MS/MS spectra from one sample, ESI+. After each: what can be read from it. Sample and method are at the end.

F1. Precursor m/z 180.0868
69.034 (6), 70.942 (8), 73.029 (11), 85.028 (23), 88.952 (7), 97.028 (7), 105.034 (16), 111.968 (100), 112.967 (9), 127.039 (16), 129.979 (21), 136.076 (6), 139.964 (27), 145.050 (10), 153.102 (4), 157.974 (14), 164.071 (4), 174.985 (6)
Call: Tentative composition C6H14NO5+. Much of the strong signal is not assigned to this ion. tR 7 s.

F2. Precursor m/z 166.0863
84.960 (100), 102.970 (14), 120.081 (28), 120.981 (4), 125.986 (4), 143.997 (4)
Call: The ion is C9H12NO2+. Much of the strong signal is not assigned to this ion. tR 11 s.

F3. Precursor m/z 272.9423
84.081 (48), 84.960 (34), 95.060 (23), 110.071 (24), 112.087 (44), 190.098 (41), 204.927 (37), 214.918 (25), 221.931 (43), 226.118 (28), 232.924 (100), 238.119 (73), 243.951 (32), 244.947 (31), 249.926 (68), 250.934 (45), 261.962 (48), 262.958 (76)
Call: Likely inorganic or metal-containing ion. tR 13 s.

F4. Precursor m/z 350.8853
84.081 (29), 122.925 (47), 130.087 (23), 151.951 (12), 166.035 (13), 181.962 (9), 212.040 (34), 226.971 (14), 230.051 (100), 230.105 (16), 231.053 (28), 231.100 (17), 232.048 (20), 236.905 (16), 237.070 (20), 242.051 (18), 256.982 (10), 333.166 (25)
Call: Likely inorganic or metal-containing ion. A better scan would help confirm this. tR 14 s.

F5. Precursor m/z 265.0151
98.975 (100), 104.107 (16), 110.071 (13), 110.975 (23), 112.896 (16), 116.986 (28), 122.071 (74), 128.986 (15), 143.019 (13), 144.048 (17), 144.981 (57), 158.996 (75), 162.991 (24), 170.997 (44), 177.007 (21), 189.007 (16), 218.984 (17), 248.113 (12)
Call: Probably not a sample metabolite as such: calcium adduct ion, CaC12H10O3Na+. tR 14 s.

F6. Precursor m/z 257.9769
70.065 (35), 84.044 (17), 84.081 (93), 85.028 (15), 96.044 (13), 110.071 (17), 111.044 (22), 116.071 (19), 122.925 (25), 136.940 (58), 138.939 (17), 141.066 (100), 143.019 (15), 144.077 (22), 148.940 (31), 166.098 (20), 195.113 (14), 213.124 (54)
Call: Likely inorganic or metal-containing ion. A better scan would help confirm this. tR 15 s.

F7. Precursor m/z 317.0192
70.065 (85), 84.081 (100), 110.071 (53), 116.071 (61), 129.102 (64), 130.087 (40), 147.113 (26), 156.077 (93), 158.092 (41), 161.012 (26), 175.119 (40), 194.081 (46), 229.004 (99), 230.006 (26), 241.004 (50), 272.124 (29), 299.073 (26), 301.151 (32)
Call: Fragments with one fitting formula: 116.071 C5H10NO2+, 110.071 C5H8N3+, 84.081 C5H10N+, 70.065 C4H8N+. tR 15 s.

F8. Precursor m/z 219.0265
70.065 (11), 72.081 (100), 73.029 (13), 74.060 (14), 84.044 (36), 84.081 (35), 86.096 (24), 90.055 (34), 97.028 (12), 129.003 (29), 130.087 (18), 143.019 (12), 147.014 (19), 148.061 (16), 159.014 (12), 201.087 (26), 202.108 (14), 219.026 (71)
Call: Fragments with one fitting formula: 97.028 C5H5O2+, 90.055 C3H8NO2+, 84.044 C4H6NO+, 74.060 C3H8NO+, 73.029 C3H5O2+, 70.065 C4H8N+. tR 15 s.

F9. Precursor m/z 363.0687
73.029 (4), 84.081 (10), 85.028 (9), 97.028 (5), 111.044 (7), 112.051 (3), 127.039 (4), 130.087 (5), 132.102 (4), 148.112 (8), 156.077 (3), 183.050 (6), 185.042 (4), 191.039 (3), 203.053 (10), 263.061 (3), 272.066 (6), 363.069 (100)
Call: Fragments with one fitting formula: 156.077 C6H10N3O2+, 148.112 C10H14N+, 132.102 C6H14NO2+, 130.087 C6H12NO2+, 127.039 C6H7O3+, 112.051 C4H6N3O+, 111.044 C6H7O2+, 97.028 C5H5O2+, 85.028 C4H5O2+, 84.081 C5H10N+, 73.029 C3H5O2+. tR 17 s.

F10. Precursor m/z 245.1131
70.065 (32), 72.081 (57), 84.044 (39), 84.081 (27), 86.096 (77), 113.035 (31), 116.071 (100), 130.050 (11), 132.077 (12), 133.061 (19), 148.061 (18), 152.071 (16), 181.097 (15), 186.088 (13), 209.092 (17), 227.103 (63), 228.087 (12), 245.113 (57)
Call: Tentatively Glu-Pro, NC(CCC(=O)O)C(=O)N1CCCC1C(=O)O or a related isomer (C10H16N2O5, [M+H]+). tR 19 s.
Candidates for C10H16N2O5 [M+H]+, with the chance of each: 54% Glu-Pro, NC(CCC(=O)O)C(=O)N1CCCC1C(=O)O; 46% something else
Fragment ions: m/z 245.113 C10H17N2O5+ precursor; m/z 228.087 C10H14NO5+ (NH3 lost); m/z 227.103 C10H15N2O4+ (H2O lost); m/z 209.092 C10H13N2O3+ (2 H2O lost); m/z 181.097 C9H13N2O2+ (CH2O2 + H2O lost); m/z 152.071 C8H10NO2+ (C2H7NO3 lost); m/z 148.061 C5H10NO4+ (C5H7NO lost); m/z 133.061 C4H9N2O3+; m/z 130.050 C5H8NO3+; m/z 116.071 C5H10NO2+; m/z 113.035 C4H5N2O2+; m/z 86.096 C5H12N+; m/z 84.081 C5H10N+; m/z 84.044 C4H6NO+; m/z 72.081 C4H10N+; m/z 70.065 C4H8N+

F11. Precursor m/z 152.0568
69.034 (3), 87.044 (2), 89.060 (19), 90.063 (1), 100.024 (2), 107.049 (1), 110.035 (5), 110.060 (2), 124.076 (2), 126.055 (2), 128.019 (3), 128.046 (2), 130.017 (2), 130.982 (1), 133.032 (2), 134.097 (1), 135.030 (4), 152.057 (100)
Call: The ion is C5H6N5O+. tR 23 s.

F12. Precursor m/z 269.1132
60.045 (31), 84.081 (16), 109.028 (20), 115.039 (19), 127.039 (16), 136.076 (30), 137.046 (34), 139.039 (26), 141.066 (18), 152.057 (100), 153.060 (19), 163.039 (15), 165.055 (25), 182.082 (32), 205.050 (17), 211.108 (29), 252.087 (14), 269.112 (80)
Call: C12H17N2O5+; most likely C12H16N2O5 as [M+H]+. No structure assigned. tR 25 s.
Candidates for C12H16N2O5 [M+H]+, with the chance of each: 20% Ser-Tyr, NC(CO)C(=O)NC(Cc1ccc(O)cc1)C(=O)O; 80% something else
Fragment ions: m/z 269.112 C12H17N2O5+ precursor; m/z 252.087 C12H14NO5+ (NH3 lost); m/z 211.108 C10H15N2O3+ (C2H2O2 lost); m/z 205.050 C11H9O4+ (CH8N2O lost); m/z 182.082 C9H12NO3+ (C3H5NO2 lost); m/z 165.055 C9H9O3+; m/z 163.039 C9H7O3+; m/z 141.066 C6H9N2O2+; m/z 139.039 C7H7O3+; m/z 136.076 C8H10NO+; m/z 127.039 C6H7O3+; m/z 115.039 C5H7O3+; m/z 109.028 C6H5O2+; m/z 84.081 C5H10N+; m/z 60.045 C2H6NO+

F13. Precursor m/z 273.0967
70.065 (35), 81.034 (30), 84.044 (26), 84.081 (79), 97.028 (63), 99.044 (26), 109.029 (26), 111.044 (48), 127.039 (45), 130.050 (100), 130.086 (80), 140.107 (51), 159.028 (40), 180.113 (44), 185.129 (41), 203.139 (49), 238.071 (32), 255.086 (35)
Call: Mass differences fit H2O to 255.086, C6H10O4 to 127.039, C6H10O5 to 111.044. Fragments with one fitting formula: 130.086 C6H12NO2+, 130.050 C5H8NO3+, 127.039 C6H7O3+, 111.044 C6H7O2+, 109.029 C6H5O2+, 99.044 C5H7O2+, 97.028 C5H5O2+, 84.081 C5H10N+, 84.044 C4H6NO+, 81.034 C5H5O+, 70.065 C4H8N+. tR 26 s.

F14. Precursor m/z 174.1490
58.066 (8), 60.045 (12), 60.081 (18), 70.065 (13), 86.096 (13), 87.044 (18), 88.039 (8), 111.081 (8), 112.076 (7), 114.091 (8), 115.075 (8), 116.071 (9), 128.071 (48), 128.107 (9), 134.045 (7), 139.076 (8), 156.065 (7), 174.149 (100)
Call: Tentative composition C9H20NO2+. tR 27 s.
Fragment ions: m/z 174.149 C9H20NO2+ precursor; m/z 128.107 C7H14NO+ (C2H6O lost); m/z 116.071 C5H10NO2+ (C4H10 lost); m/z 115.075 C6H11O2+ (C3H9N lost); m/z 114.091 C6H12NO+ (C3H8O lost); m/z 112.076 C6H10NO+ (C3H10O lost); m/z 111.081 C7H11O+ (C2H9NO lost); m/z 88.039 C3H6NO2+ (C6H14 lost); m/z 87.044 C4H7O2+ (C5H13N lost); m/z 86.096 C5H12N+ (C4H8O2 lost); m/z 70.065 C4H8N+; m/z 60.081 C3H10N+; m/z 60.045 C2H6NO+; m/z 58.066 C3H8N+

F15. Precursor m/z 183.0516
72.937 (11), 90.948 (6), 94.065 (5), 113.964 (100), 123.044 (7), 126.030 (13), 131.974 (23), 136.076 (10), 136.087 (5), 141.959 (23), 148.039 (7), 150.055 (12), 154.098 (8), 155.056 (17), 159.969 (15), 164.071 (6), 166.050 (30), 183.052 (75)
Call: Tentative composition C6H7N4O3+. Much of the strong signal is not assigned to this ion. tR 27 s.

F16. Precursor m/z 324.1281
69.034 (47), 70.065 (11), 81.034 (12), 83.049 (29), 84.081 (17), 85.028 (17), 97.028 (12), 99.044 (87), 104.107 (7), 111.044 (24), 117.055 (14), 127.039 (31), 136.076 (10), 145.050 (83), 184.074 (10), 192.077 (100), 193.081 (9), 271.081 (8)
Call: Tentative composition C12H22NO9+. tR 29 s.
Fragment ions: m/z 271.081 C12H15O7+ (2 H2O + NH3 lost); m/z 145.050 C6H9O4+; m/z 127.039 C6H7O3+; m/z 117.055 C5H9O3+; m/z 111.044 C6H7O2+; m/z 99.044 C5H7O2+; m/z 97.028 C5H5O2+; m/z 85.028 C4H5O2+; m/z 83.049 C5H7O+; m/z 81.034 C5H5O+; m/z 69.034 C4H5O+

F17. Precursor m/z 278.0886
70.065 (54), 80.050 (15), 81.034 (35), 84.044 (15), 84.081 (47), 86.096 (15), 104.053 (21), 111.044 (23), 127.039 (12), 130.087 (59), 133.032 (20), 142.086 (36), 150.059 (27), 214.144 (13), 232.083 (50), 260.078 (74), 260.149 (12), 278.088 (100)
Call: Mass differences fit H2O to 260.078, CH2O2 to 232.083. Fragments with one fitting formula: 142.086 C7H12NO2+, 130.087 C6H12NO2+, 127.039 C6H7O3+, 111.044 C6H7O2+, 86.096 C5H12N+, 84.081 C5H10N+, 84.044 C4H6NO+, 81.034 C5H5O+, 80.050 C5H6N+, 70.065 C4H8N+. Formula candidates: C11H20NO3S2+ (97% of fragment height). tR 29 s.

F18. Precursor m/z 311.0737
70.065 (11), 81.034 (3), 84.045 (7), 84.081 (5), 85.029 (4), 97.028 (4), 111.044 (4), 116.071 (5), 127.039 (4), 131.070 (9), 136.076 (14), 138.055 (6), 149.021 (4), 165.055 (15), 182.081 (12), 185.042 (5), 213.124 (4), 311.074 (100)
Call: Mass differences fit C6H10O5 to 149.021. Fragments with one fitting formula: 138.055 C7H8NO2+, 136.076 C8H10NO+, 131.070 C6H11O3+, 127.039 C6H7O3+, 116.071 C5H10NO2+, 111.044 C6H7O2+, 97.028 C5H5O2+, 85.029 C4H5O2+, 84.081 C5H10N+, 84.045 C4H6NO+, 81.034 C5H5O+, 70.065 C4H8N+. tR 34 s.

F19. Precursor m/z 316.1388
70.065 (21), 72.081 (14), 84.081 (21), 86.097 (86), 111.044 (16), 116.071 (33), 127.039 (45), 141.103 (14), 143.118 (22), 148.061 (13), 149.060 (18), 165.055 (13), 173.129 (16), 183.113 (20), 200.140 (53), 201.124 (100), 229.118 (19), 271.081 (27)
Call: The ion is C14H22NO7+. Another ion of the same compound would help confirm this. tR 37 s.
Fragment ions: m/z 271.081 C12H15O7+ (C2H7N lost); m/z 165.055 C9H9O3+; m/z 149.060 C9H9O2+; m/z 148.061 C5H10NO4+; m/z 127.039 C6H7O3+; m/z 116.071 C5H10NO2+; m/z 111.044 C6H7O2+; m/z 86.097 C5H12N+; m/z 84.081 C5H10N+; m/z 72.081 C4H10N+; m/z 70.065 C4H8N+

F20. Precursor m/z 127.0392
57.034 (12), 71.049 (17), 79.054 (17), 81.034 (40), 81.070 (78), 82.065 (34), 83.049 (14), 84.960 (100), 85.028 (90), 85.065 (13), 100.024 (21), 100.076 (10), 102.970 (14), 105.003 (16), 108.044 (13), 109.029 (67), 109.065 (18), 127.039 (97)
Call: Tentative composition C6H7O3+. tR 39 s.

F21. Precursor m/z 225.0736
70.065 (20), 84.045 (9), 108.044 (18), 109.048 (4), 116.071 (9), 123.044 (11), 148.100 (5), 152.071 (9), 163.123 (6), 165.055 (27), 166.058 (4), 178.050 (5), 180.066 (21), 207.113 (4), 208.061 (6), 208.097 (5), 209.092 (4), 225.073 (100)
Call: Fragments with one fitting formula: 152.071 C8H10NO2+, 116.071 C5H10NO2+, 108.044 C6H6NO+, 84.045 C4H6NO+, 70.065 C4H8N+. tR 40 s.

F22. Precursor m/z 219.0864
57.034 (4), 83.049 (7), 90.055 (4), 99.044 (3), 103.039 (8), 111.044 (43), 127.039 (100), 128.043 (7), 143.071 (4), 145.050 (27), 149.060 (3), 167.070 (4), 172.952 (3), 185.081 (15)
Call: Tentative composition C9H15O6+. tR 43 s.
Fragment ions: m/z 145.050 C6H9O4+ (C3H6O2 lost); m/z 127.039 C6H7O3+ (C3H8O3 lost); m/z 111.044 C6H7O2+; m/z 103.039 C4H7O3+; m/z 83.049 C5H7O+; m/z 57.034 C3H5O+

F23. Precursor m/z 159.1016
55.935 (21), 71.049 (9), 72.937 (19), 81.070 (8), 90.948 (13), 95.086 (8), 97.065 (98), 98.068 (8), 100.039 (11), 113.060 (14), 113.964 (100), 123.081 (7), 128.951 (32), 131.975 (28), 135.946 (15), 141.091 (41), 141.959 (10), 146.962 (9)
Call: C8H15O3+; most likely C8H14O3 as [M+H]+. No structure assigned. Much of the strong signal is not assigned to this ion. tR 43 s.

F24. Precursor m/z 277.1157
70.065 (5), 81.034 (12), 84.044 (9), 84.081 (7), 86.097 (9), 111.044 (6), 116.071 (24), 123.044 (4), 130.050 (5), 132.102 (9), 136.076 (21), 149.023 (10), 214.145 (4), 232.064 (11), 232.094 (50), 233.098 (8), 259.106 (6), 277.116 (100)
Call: [M+Na]+ of C12H18N2O4; best candidate, uncertain: pyrraline, NC(CCCCn1c(C=O)ccc1CO)C(=O)O. Another ion of the same compound would help confirm this. tR 46 s.
Fragment ions: m/z 277.116 C12H18N2NaO4+ precursor; m/z 259.106 C12H16N2NaO3+ (H2O lost); m/z 232.094 C11H15NNaO3+ (CH3NO lost); m/z 149.023 C8H5O3+; m/z 136.076 C8H10NO+; m/z 132.102 C6H14NO2+; m/z 130.050 C5H8NO3+; m/z 123.044 C7H7O2+; m/z 116.071 C5H10NO2+; m/z 111.044 C6H7O2+; m/z 86.097 C5H12N+; m/z 84.081 C5H10N+; m/z 84.044 C4H6NO+; m/z 81.034 C5H5O+; m/z 70.065 C4H8N+

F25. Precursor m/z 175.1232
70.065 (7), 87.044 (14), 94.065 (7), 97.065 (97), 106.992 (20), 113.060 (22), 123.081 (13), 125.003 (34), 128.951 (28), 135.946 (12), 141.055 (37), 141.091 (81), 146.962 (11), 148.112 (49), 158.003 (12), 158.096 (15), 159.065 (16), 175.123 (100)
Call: Tentative composition C11H15N2+. A better scan would help confirm this. Much of the strong signal is not assigned to this ion. tR 47 s.
